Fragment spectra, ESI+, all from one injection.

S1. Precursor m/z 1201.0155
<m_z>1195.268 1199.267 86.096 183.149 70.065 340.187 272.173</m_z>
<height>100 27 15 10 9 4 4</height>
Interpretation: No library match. No formula scored well. By mass alone: 86.096 C5H12N+, 70.065 C4H8N+. Elutes at 594 s.

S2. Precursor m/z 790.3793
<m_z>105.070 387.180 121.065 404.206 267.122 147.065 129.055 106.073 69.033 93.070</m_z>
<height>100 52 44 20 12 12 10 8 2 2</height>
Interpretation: C44H56NO12+; most likely C22H26O6 as [2M+NH4]+. No structure assigned. Another ion of the same compound would help confirm this. Elutes at 612 s.
Peak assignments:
  105.070 C8H9+
  121.065 C8H9O+
  129.055 C6H9O3+
  147.065 C6H11O4+
  267.122 C14H19O5+
  387.180 C22H27O6+
  404.206 C22H30NO6+

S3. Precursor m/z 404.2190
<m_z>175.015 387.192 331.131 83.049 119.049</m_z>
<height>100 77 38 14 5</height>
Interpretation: Best ion formula, uncertain: C21H30N3O5+. Another ion of the same compound would help confirm this. Elutes at 662 s.

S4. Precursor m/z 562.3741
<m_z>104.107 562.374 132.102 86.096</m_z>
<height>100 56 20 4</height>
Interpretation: [M+H]+ of C32H51NO7; a weak lead is LDGCC 22:6, CCC=CCC=CCC=CCC=CCC=CCC=CCCC(=O)OCC(O)COC(OCC[N+](C)(C)C)C(=O)[O-] or something close to it. Likely class: Glycerolipids. Elutes at 771 s.
Peak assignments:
  104.107 C5H14NO+
  132.102 C6H14NO2+
  562.374 C32H52NO7+ (precursor)
Chance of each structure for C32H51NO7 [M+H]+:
  LDGCC 22:6, CCC=CCC=CCC=CCC=CCC=CCC=CCCC(=O)OCC(O)COC(OCC[N+](C)(C)C)C(=O)[O-], p=0.67
  CCC=CCC=CCC=CCC=CCC=CCC=CCCC(=O)OC(CO)COC(OCC[N+](C)(C)C)C(=O)[O-] (in silico), p=0.03
  other, p=0.30

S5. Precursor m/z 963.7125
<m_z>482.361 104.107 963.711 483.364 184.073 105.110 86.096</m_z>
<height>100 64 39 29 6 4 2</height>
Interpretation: Best ion formula, uncertain: C48H105N2O12P2+. Likely class: Glycerophospholipids. Elutes at 779 s.
Peak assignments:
  104.107 C5H14NO+
  184.073 C5H15NO4P+
  963.711 C48H105N2O12P2+ (precursor)

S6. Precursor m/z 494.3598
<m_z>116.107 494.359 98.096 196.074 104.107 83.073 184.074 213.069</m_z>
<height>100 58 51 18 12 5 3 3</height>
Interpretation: Best ion formula, uncertain: C25H53NO6P+. Likely class: Glycerophospholipids. Elutes at 780 s.
Peak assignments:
  98.096 C6H12N+
  104.107 C5H14NO+
  116.107 C6H14NO+
  494.359 C25H53NO6P+ (precursor)

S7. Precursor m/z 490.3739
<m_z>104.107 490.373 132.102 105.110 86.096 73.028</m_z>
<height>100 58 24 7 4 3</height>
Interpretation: [M+H]+ of C26H51NO7; probably LDGCC 16:0, CCCCCCCCCCCCCCCC(=O)OCC(O)COC(OCC[N+](C)(C)C)C(=O)[O-] or a near isomer. Elutes at 796 s.
Peak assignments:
  86.096 C5H12N+
  104.107 C5H14NO+
  132.102 C6H14NO2+
  490.373 C26H52NO7+ (precursor)
Chance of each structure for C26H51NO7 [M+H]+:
  LDGCC 16:0, CCCCCCCCCCCCCCCC(=O)OCC(O)COC(OCC[N+](C)(C)C)C(=O)[O-], p=0.84
  other, p=0.16

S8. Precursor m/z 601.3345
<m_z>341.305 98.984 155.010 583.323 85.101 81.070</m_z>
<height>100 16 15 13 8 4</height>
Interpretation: Likely the lipid LPI 18:0 (C27H53O12P, [M+H]+). Elutes at 799 s.
Peak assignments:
  85.101 C6H13+
  98.984 H4O4P+
  155.010 C3H8O5P+
  341.305 C21H41O3+
  583.323 C27H52O11P+ (H2O lost)

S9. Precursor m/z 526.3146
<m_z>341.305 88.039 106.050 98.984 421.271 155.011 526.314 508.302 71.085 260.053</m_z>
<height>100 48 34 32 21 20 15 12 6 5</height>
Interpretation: Tentatively the lipid LPS 18:0 (C24H48NO9P, [M+H]+). Elutes at 815 s.
Peak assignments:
  71.085 C5H11+
  88.039 C3H6NO2+
  98.984 H4O4P+
  106.050 C3H8NO3+
  155.011 C3H8O5P+
  341.305 C21H41O3+
  421.271 C21H42O6P+
  508.302 C24H47NO8P+ (H2O lost)
  526.314 C24H49NO9P+ (precursor)

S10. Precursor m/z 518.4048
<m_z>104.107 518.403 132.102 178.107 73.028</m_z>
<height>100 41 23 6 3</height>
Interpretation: Best ion formula, uncertain: C28H56NO7+. Elutes at 864 s.
Peak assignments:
  104.107 C5H14NO+
  132.102 C6H14NO2+
  178.107 C7H16NO4+
  518.403 C28H56NO7+ (precursor)
Chance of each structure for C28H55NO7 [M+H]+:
  LDGCC 18:0, CCCCCCCCCCCCCCCCCC(=O)OCC(O)COC(OCC[N+](C)(C)C)C(=O)[O-], p=0.33
  other, p=0.67

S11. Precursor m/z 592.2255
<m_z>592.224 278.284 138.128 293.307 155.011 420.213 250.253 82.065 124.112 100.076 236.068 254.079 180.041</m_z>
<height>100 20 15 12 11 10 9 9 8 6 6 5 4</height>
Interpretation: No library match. No formula scored well. By mass alone: 138.128 C9H16N+, 124.112 C8H14N+, 82.065 C5H8N+. Elutes at 883 s.

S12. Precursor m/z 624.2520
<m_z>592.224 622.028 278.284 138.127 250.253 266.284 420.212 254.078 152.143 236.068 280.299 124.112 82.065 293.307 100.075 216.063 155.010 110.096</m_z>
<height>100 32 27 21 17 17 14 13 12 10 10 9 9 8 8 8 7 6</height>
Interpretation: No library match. No formula scored well. Mass differences fit CH4O to 592.224. By mass alone: 152.143 C10H18N+, 138.127 C9H16N+, 124.112 C8H14N+, 110.096 C7H12N+, 82.065 C5H8N+. Elutes at 886 s.

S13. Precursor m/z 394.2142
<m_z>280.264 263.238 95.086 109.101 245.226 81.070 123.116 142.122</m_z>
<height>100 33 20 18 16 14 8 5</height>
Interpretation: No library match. No formula scored well. By mass alone: 123.116 C9H15+, 109.101 C8H13+, 95.086 C7H11+, 81.070 C6H9+. Elutes at 915 s.

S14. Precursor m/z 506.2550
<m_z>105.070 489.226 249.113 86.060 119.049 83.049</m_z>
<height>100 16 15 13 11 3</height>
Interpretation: C30H36NO6+; most likely C30H32O6 as [M+NH4]+. No structure assigned. Elutes at 916 s.
Peak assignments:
  105.070 C8H9+
  119.049 C8H7O+
  249.113 C14H17O4+
  489.226 C30H33O6+ (NH3 lost)
Chance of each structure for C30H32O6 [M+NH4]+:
  Cc1ccc(C2OCC(C3OC(c4ccc(C)cc4)OC4COC(c5ccc(C)cc5)OC43)O2)cc1, p=0.11
  other, p=0.89

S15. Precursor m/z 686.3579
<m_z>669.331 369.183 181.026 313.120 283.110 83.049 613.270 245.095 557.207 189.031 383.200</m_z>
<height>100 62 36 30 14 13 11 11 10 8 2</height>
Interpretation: C34H58NO9P2+; most likely C34H54O9P2 as [M+NH4]+. No structure assigned. Elutes at 991 s.
Peak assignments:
  83.049 C5H7O+
  181.026 C5H10O5P+
  189.031 C7H10O4P+
  557.207 C26H39O9P2+
  613.270 C30H47O9P2+ (C4H11N lost)
  669.331 C34H55O9P2+ (NH3 lost)

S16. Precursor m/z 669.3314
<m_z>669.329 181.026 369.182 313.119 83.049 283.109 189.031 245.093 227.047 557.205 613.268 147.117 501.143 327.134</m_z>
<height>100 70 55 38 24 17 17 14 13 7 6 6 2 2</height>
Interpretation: C34H55O9P2+; most likely C34H54O9P2 as [M+H]+. No structure assigned. This scan alone may not settle the call. Elutes at 992 s.
Peak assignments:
  83.049 C5H7O+
  147.117 C11H15+
  181.026 C5H10O5P+
  189.031 C7H10O4P+
  245.093 C11H18O4P+
  369.182 C19H30O5P+
  557.205 C26H39O9P2+
  613.268 C30H47O9P2+ (C4H8 lost)
  669.329 C34H55O9P2+ (precursor)
Chance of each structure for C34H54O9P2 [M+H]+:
  COP(=O)(OCC1(CO)COP(=O)(Oc2ccc(C(C)(C)C)cc2C(C)(C)C)OC1)Oc1ccc(C(C)(C)C)cc1C(C)(C)C (in silico), p=0.15
  other, p=0.85

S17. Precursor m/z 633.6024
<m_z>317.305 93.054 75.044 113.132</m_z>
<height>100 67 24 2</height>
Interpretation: Likely the lipid MG O-16:0 (C19H40O3, [2M+H]+). Another ion of the same compound would help confirm this. Elutes at 993 s.
Peak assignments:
  75.044 C3H7O2+
  93.054 C3H9O3+
  317.305 C19H41O3+

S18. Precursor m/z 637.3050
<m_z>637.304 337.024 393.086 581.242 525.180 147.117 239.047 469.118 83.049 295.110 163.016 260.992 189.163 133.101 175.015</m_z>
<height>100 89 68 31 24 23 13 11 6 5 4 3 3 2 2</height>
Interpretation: Best ion formula, uncertain: C33H51O8P2+. Elutes at 1004 s.
Peak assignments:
  83.049 C5H7O+
  147.117 C11H15+
  163.016 C5H8O4P+
  393.086 C15H23O8P2+
  469.118 C21H27O8P2+
  525.180 C25H35O8P2+
  581.242 C29H43O8P2+ (C4H8 lost)
  637.304 C33H51O8P2+ (precursor)

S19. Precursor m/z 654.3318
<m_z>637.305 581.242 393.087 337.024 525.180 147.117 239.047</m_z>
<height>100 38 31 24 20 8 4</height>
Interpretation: [M+NH4]+ of C33H50O8P2; best candidate, uncertain: CC(C)(C)c1ccc(OP2(=O)OCC3(CO2)COP(=O)(Oc2ccc(C(C)(C)C)cc2C(C)(C)C)OC3)c(C(C)(C)C)c1. Elutes at 1005 s.
Peak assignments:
  147.117 C11H15+
  393.087 C15H23O8P2+
  525.180 C25H35O8P2+
  581.242 C29H43O8P2+ (C4H11N lost)
  637.305 C33H51O8P2+ (NH3 lost)
Chance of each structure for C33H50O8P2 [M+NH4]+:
  CC(C)(C)c1ccc(OP2(=O)OCC3(CO2)COP(=O)(Oc2ccc(C(C)(C)C)cc2C(C)(C)C)OC3)c(C(C)(C)C)c1, p=0.62
  other, p=0.38

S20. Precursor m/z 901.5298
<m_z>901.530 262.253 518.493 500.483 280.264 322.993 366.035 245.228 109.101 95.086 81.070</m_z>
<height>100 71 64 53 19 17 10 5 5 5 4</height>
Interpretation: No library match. No formula scored well. By mass alone: 109.101 C8H13+, 95.086 C7H11+, 81.070 C6H9+. Elutes at 1023 s.

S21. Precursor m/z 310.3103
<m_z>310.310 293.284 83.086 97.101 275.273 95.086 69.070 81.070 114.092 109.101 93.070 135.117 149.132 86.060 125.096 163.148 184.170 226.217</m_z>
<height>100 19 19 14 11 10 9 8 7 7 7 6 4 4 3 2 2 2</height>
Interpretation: Tentatively the lipid FA 20:1 amide (C20H39NO, [M+H]+). Elutes at 1047 s.
Peak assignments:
  69.070 C5H9+
  81.070 C6H9+
  83.086 C6H11+
  86.060 C4H8NO+
  93.070 C7H9+
  95.086 C7H11+
  97.101 C7H13+
  109.101 C8H13+
  114.092 C6H12NO+
  125.096 C8H13O+
  135.117 C10H15+
  149.132 C11H17+
  163.148 C12H19+
  184.170 C11H22NO+
  226.217 C14H28NO+ (C6H12 lost)
  275.273 C20H35+ (H2O + NH3 lost)
  293.284 C20H37O+ (NH3 lost)
  310.310 C20H40NO+ (precursor)

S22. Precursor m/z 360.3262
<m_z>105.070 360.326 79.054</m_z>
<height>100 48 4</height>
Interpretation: Best ion formula, uncertain: C22H43NNaO+. Another ion of the same compound would help confirm this. Elutes at 1084 s.
Peak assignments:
  79.054 C6H7+
  105.070 C8H9+
  360.326 C22H43NNaO+ (precursor)

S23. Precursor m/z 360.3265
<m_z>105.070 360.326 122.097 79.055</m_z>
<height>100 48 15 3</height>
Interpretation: [M+H]+ of C24H41NO; a weak lead is C16 0 N-Acyl 2-phenylethylamine, CCCCCCCCCCCCCCCC(=O)NCCc1ccccc1 or something close to it. Elutes at 1085 s.
Peak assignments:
  105.070 C8H9+
  122.097 C8H12N+
  360.326 C24H42NO+ (precursor)
Chance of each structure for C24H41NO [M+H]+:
  C16 0 N-Acyl 2-phenylethylamine, CCCCCCCCCCCCCCCC(=O)NCCc1ccccc1, p=0.22
  other, p=0.78

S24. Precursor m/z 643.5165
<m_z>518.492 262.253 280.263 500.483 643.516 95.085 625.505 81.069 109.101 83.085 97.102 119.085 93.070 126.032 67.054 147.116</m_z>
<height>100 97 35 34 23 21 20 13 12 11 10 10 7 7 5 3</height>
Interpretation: [M+H]+ of C36H71N2O5P; a weak lead is CCCCCCCCCC=CCCC=CC(O)C(COP(=O)(O)CCN)NC(=O)CCCCCCCCCCCCCCC or something close to it. Elutes at 1145 s.
Peak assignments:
  67.054 C5H7+
  81.069 C6H9+
  83.085 C6H11+
  93.070 C7H9+
  95.085 C7H11+
  97.102 C7H13+
  109.101 C8H13+
  119.085 C9H11+
  126.032 C2H9NO3P+
  262.253 C18H32N+
  280.263 C18H34NO+
  500.483 C34H62NO+
  518.492 C34H64NO2+
  625.505 C36H70N2O4P+ (H2O lost)
  643.516 C36H72N2O5P+ (precursor)
Chance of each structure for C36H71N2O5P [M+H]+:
  CCCCCCCCCC=CCCC=CC(O)C(COP(=O)(O)CCN)NC(=O)CCCCCCCCCCCCCCC, p=0.58
  other, p=0.42

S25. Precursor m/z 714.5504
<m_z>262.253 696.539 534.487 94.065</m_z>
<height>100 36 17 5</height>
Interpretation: Likely the lipid HexCer 34:2;O3 (C40H75NO9, [M+H]+). Elutes at 1156 s.
Peak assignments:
  94.065 C6H8N+
  262.253 C18H32N+
  534.487 C34H64NO3+
  696.539 C40H74NO8+ (H2O lost)

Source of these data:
Sample origin: Montastraea cavernosa
Mass spectrometer: impact II
Preparation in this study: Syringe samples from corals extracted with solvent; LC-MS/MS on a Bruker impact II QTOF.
Treatment: probiotic paste
Material: coral syringe sample
Project: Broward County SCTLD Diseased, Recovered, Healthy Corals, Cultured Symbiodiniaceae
Keywords: Stony Coral Tissue Loss Disease, Montastraea cavernosa, Cultured Symbiodiniaceae, Field Corals, Corals, Broward County
